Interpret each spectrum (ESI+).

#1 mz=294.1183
#1 73.0658=261 (C4H9O+)
#2 89.0242=66 (C3H5O3+)
#3 101.0605=70 (C5H9O2+)
#4 117.0552=53 (C5H9O3+)
#5 143.0707=1000
#6 144.0740=75
#7 171.0654=83 (C8H11O4+)
#8 189.0762=277 (C8H13O5+)
#9 243.1228=84
#10 261.1337=57
C11H20NO8+; most likely C11H16O8 as [M+NH4]+. No structure assigned. Estimated probability 0.75. Observed at 3.1 min.

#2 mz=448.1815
#1 73.0658=169 (C4H9O+)
#2 103.0398=65 (C4H7O3+)
#3 107.0498=1000 (C7H7O+)
#4 108.0531=82
#5 115.0758=71 (C6H11O2+)
#6 117.0550=85 (C5H9O3+)
#7 143.0708=55
#8 151.0392=377 (C8H7O3+)
#9 251.0913=78 (C13H15O5+)
#10 291.0752=69
Ion formula probably C19H30NO11+. Estimated probability 0.56. Observed at 3.1 min.

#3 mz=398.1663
#1 73.0658=505 (C4H9O+)
#2 101.0605=509 (C5H9O2+)
#3 115.0759=385 (C6H11O2+)
#4 117.0552=276 (C5H9O3+)
#5 143.0707=1000
#6 145.0499=857 (C6H9O4+)
#7 273.0621=323
#8 291.0751=516
#9 327.0699=480
#10 345.1185=401 (C15H21O9+ loss of 2 H2O + NH3)
Ion formula probably C15H28NO11+. Estimated probability 0.75. Observed at 3.1 min.

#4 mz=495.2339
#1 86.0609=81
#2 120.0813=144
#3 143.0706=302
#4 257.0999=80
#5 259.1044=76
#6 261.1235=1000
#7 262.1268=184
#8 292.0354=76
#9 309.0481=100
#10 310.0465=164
Small ions: 120.0813 C8H10N+, 86.0609 C4H8NO+. Observed at 3.1 min.

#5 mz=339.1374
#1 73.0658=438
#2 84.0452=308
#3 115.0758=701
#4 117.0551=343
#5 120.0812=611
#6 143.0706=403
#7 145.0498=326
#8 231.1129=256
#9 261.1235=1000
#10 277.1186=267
Small ions: 120.0812 C8H10N+, 117.0551 C5H9O3+, 84.0452 C4H6NO+, 73.0658 C4H9O+. Possible markers: 120.0812 (phenylalanine immonium), 84.0452 (glutamate or glutamine fragment). Formula candidates: C16H23N2O4S+ 0.23. Observed at 3.1 min.

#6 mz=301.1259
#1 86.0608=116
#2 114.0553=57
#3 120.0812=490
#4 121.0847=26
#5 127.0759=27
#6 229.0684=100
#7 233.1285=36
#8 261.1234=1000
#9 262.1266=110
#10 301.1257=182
Small ions: 120.0812 C8H10N+, 114.0553 C5H8NO2+, 86.0608 C4H8NO+. Possible markers: 120.0812 (phenylalanine immonium). Observed at 3.1 min.

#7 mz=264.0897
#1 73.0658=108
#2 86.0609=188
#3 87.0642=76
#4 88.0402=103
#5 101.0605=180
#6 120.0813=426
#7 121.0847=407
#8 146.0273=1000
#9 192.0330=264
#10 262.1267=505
Small ions: 120.0813 C8H10N+, 101.0605 C5H9O2+, 88.0402 C3H6NO2+, 86.0609 C4H8NO+, 73.0658 C4H9O+. Possible markers: 120.0813 (phenylalanine immonium). Observed at 3.1 min.

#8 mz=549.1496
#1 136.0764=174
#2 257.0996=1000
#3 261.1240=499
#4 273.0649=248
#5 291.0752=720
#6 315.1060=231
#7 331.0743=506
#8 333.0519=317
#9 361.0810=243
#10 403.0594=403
Unassigned. Observed at 3.1 min.

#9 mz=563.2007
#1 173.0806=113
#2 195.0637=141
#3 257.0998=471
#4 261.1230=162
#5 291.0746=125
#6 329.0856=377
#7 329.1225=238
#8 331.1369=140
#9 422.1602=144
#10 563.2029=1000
Formula candidates: C28H32N2NaO9+ 0.08. Observed at 3.1 min.

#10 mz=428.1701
#1 73.0659=71 (C4H9O+)
#2 101.0606=81 (C5H9O2+)
#3 115.0759=37 (C6H11O2+)
#4 117.0551=42 (C5H9O3+)
#5 143.0705=89
#6 145.0501=45 (C6H9O4+)
#7 317.0811=42 (C20H13O4+)
#8 357.0784=112
#9 396.1446=49 (C22H22NO6+ loss of CH4O)
#10 428.1706=1000 (C23H26NO7+ (precursor))
Ion formula probably C23H26NO7+. Estimated probability 0.56. Observed at 3.1 min.

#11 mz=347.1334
#1 57.0346=80 (C3H5O+)
#2 73.0658=263 (C4H9O+)
#3 85.0293=166 (C4H5O2+)
#4 101.0605=136 (C5H9O2+)
#5 115.0758=163 (C6H11O2+)
#6 121.0653=1000 (C8H9O+)
#7 122.0688=94
#8 143.0708=171
#9 145.0499=135 (C6H9O4+)
#10 231.0483=124
C15H23O9+; most likely C15H22O9 as [M+H]+. No structure assigned. Estimated probability 0.85. Observed at 3.1 min.
Chance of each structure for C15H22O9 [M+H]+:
- aucubin, OCC1=CC(O)C2C=COC(OC3OC(CO)C(O)C(O)C3O)C12 0.45
- 8-epi-Grandifloric acid, O=C(O)C1CCC2C=COC(OC3OC(CO)C(O)C(O)C3O)C21 0.05
- OCC1OC(OC2OC3CC4C=CC(C(O)O3)C42)C(O)C(O)C1O 0.04
- not listed 0.46

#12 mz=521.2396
#1 86.0608=128 (C4H8NO+)
#2 115.0758=62 (C6H11O2+)
#3 120.0812=128 (C8H10N+)
#4 233.9823=119
#5 261.1235=1000 (C14H17N2O3+)
#6 262.1266=143
#7 289.0372=96
#8 290.0449=169
#9 307.0481=104
#10 464.1691=60
Composition C28H33N4O6+; not identified further. A better scan would help confirm this. Estimated probability 0.96. Observed at 3.1 min.

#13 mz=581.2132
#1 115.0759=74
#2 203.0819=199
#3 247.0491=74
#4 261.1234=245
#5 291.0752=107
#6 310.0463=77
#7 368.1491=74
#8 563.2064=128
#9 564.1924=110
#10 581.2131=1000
Mass differences fit H2O to 563.2064. Observed at 3.1 min.

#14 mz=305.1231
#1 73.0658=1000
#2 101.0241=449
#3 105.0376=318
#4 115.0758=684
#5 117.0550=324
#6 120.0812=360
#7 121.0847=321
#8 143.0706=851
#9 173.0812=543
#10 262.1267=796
Mass differences fit C5H8O4 to 173.0812. Small ions: 120.0812 C8H10N+, 117.0550 C5H9O3+, 101.0241 C4H5O3+, 73.0658 C4H9O+. Possible markers: 120.0812 (phenylalanine immonium). Observed at 3.1 min.

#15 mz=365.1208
#1 73.0658=646 (C4H9O+)
#2 101.0605=305 (C5H9O2+)
#3 115.0760=409 (C6H11O2+)
#4 143.0706=523
#5 148.9720=464 (C3HO7+)
#6 215.0918=505 (C10H15O5+)
#7 220.9566=478
#8 238.9674=359
#9 291.0753=280
#10 365.1209=1000 (C16H22NaO8+ (precursor))
C16H22NaO8+; most likely C16H22O8 as [M+Na]+. No structure assigned. A better scan would help confirm this. Estimated probability 0.72. Observed at 3.1 min.

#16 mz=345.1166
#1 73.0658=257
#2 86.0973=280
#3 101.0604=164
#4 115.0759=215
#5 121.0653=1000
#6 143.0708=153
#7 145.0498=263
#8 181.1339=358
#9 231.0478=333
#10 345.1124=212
Small ions: 101.0604 C5H9O2+, 86.0973 C5H12N+, 73.0658 C4H9O+. Possible markers: 86.0973 (leucine or isoleucine immonium). Observed at 3.1 min.

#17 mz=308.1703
#1 73.0658=1000 (C4H9O+)
#2 101.0240=390 (C4H5O3+)
#3 101.0604=438 (C5H9O2+)
#4 117.0551=179 (C5H9O3+)
#5 129.0550=363 (C6H9O3+)
#6 141.0913=215 (C8H13O2+)
#7 143.0706=647
#8 173.0810=346 (C8H13O4+)
#9 201.0760=316
#10 273.1332=434 (C13H21O6+ loss of H2O + NH3)
C13H26NO7+; most likely C13H22O7 as [M+NH4]+. No structure assigned. A better scan would help confirm this. Estimated probability 0.71. Observed at 3.1 min.

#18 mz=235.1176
#1 55.0554=77 (C4H7+)
#2 73.0658=452 (C4H9O+)
#3 79.0552=120 (C6H7+)
#4 81.0708=129 (C6H9+)
#5 89.0242=65 (C3H5O3+)
#6 97.0656=129 (C6H9O+)
#7 125.0602=111 (C7H9O2+)
#8 129.0552=186 (C6H9O3+)
#9 143.0707=1000
#10 144.0740=92
Ion formula probably C10H19O6+. Estimated probability 0.67. Observed at 3.1 min.

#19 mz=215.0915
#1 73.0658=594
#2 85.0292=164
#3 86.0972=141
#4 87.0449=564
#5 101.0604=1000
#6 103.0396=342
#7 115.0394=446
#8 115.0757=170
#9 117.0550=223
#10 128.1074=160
Small ions: 117.0550 C5H9O3+, 115.0394 C5H7O3+, 103.0396 C4H7O3+, 101.0604 C5H9O2+, 87.0449 C4H7O2+, 85.0292 C4H5O2+, 73.0658 C4H9O+. Observed at 3.1 min.

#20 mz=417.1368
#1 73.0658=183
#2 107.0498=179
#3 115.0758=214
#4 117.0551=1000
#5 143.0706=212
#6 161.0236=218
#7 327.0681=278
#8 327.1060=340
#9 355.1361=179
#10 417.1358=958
Formula candidates: C16H26NaO11+ 0.61; C22H25O6S+ 0.39. The first would be C16H26O11 as [M+Na]+. Assuming C16H26NaO11+: main product ions: 355.1361 C15H24NaO8+, 327.1060 C13H20NaO8+, 327.0681 C12H16NaO9+, 161.0236 C9H5O3+, 117.0551 C5H9O3+, 115.0758 C6H11O2+, 107.0498 C7H7O+, 73.0658 C4H9O+. Observed at 3.1 min.

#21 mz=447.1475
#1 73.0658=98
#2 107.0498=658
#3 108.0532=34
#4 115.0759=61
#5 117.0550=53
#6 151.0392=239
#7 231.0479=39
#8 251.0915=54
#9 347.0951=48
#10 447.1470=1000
Small ions: 117.0550 C5H9O3+, 73.0658 C4H9O+. Observed at 3.1 min.

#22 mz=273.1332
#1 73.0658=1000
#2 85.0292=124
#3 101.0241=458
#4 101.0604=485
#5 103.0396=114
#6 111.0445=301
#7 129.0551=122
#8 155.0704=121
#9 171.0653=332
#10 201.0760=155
Formula candidates: C13H21O6+ 0.84. The first would be C13H20O6 as [M+H]+. Assuming C13H21O6+: assigned ions: 201.0760 C9H13O5+, 171.0653 C8H11O4+, 155.0704 C8H11O3+, 129.0551 C6H9O3+, 111.0445 C6H7O2+, 103.0396 C4H7O3+, 101.0604 C5H9O2+, 101.0241 C4H5O3+, 85.0292 C4H5O2+, 73.0658 C4H9O+. Observed at 3.1 min.

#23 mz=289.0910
#1 73.0658=1000 (C4H9O+)
#2 86.0609=423
#3 87.0449=520 (C4H7O2+)
#4 101.0240=239 (C4H5O3+)
#5 101.0604=719 (C5H9O2+)
#6 115.0394=505 (C5H7O3+)
#7 129.0551=429 (C6H9O3+)
#8 143.0706=508
#9 145.0498=243 (C6H9O4+)
#10 155.0703=249 (C8H11O3+)
Ion formula probably C12H17O8+. Estimated probability 0.51. Observed at 3.1 min.

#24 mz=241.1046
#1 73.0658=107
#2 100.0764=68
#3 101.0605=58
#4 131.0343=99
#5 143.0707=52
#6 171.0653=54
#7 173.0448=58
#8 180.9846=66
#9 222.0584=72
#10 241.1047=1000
Small ions: 101.0605 C5H9O2+, 73.0658 C4H9O+. Observed at 3.1 min.

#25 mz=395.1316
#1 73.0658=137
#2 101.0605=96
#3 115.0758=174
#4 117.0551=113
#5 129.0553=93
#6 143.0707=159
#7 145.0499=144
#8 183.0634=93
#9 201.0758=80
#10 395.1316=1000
Small ions: 117.0551 C5H9O3+, 101.0605 C5H9O2+, 73.0658 C4H9O+. Observed at 3.1 min.

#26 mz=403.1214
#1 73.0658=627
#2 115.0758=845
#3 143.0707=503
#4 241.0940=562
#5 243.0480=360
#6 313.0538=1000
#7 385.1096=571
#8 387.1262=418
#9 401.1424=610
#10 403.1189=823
Small ions: 73.0658 C4H9O+. Observed at 3.1 min.

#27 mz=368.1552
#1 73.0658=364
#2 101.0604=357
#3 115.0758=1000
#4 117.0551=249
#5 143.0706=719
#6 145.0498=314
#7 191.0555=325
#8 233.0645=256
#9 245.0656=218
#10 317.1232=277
Small ions: 117.0551 C5H9O3+, 101.0604 C5H9O2+, 73.0658 C4H9O+. Observed at 3.1 min.

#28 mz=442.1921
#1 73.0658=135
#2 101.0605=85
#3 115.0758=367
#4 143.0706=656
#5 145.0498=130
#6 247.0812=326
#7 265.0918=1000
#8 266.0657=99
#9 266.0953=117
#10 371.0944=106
Small ions: 101.0605 C5H9O2+, 73.0658 C4H9O+. Observed at 3.1 min.

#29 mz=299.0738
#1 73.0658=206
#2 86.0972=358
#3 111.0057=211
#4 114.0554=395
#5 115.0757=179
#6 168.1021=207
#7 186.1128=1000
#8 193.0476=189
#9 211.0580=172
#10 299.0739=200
Small ions: 114.0554 C5H8NO2+, 86.0972 C5H12N+, 73.0658 C4H9O+. Possible markers: 86.0972 (leucine or isoleucine immonium). Observed at 3.2 min.

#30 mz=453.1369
#1 73.0657=105 (C4H9O+)
#2 115.0758=290 (C6H11O2+)
#3 143.0707=109
#4 145.0499=81 (C6H9O4+)
#5 185.0424=1000 (C6H10NaO5+)
#6 186.0461=84
#7 203.0531=90 (C6H12NaO6+)
#8 233.0107=88
#9 239.0529=193 (C9H12NaO6+)
#10 453.1355=193 (C19H26NaO11+ (precursor))
C19H26NaO11+; most likely C19H26O11 as [M+Na]+. No structure assigned. A better scan would help confirm this. Estimated probability 0.75. Observed at 3.2 min.

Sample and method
Species: Fusarium fujikuroi
Mass spectrometer: Q Exactive
This injection: material: culture extract; medium: high-nitrogen ICI medium (60 mM NH4NO3); treatment: conditioned medium of R. solanacearum ΔrmyA mutant (no ralsolamycin)
Data set: Fusarium
